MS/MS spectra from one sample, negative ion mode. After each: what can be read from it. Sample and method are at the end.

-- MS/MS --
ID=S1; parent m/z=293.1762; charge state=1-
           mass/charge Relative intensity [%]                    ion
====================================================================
              123.9583                      9
              194.7947                     11
              221.1548                     53 C14H21O2- (C3H4O2 lost)
              236.1045                    100           C13H16O4-•
              293.1772                     26 C17H25O4- (precursor)
Call: Ion C17H25O4-, likely [M-H]- of C17H26O4; structure open. RT = 15 s Energy setting: 25.

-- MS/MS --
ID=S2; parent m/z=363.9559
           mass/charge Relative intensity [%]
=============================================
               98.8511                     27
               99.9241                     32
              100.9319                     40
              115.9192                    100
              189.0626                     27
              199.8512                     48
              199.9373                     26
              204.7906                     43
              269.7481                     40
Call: Reads as inorganic or metal-containing ion. RT = 20 s Energy setting: 25.

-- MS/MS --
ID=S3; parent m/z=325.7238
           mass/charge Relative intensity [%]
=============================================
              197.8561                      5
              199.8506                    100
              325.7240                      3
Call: Reads as inorganic or metal-containing ion. RT = 26 s Energy setting: 25.

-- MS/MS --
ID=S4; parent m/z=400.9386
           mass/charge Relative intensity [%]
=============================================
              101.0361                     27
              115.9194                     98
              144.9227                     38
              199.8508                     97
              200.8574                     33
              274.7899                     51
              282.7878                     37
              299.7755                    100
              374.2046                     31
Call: Reads as inorganic or metal-containing ion. RT = 36 s Energy setting: 25.

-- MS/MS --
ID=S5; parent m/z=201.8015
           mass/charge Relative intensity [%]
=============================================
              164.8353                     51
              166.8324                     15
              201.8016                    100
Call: Reads as inorganic or metal-containing ion. A better scan would help confirm this. RT = 43 s Energy setting: 25.

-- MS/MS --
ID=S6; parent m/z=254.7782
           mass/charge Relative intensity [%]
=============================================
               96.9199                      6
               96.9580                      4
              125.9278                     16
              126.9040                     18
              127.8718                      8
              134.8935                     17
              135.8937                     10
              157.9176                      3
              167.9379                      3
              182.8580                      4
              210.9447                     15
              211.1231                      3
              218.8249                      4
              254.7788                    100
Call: Reads as inorganic or metal-containing ion. RT = 45 s Energy setting: 25.

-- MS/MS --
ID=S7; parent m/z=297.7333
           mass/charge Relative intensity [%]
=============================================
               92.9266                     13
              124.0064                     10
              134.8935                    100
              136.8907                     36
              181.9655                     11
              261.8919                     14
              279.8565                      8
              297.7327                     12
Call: Reads as inorganic or metal-containing ion. RT = 45 s Energy setting: 25.

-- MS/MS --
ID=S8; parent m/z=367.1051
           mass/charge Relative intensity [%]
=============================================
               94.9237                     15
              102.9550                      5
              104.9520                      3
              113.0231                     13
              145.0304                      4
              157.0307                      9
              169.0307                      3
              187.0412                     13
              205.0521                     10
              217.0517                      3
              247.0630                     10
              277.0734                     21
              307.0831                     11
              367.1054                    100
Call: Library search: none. No confident formula. Losses from the precursor: C2H4O2 to 307.0831, C6H10O5 to 205.0521, C6H12O6 to 187.0412. RT = 48 s Energy setting: 25.

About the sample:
Sample origin: Homo sapiens
MS platform: Thermo Q Exactive Orbitrap
This injection: extract: methanol-chloroform lipid extraction; method: negative ion mode; material: renal cancer cells; genotype: STBD1 knockdown (shSTBD1); medium: DMEM with 10% fetal bovine serum; strain: RCC4
Project: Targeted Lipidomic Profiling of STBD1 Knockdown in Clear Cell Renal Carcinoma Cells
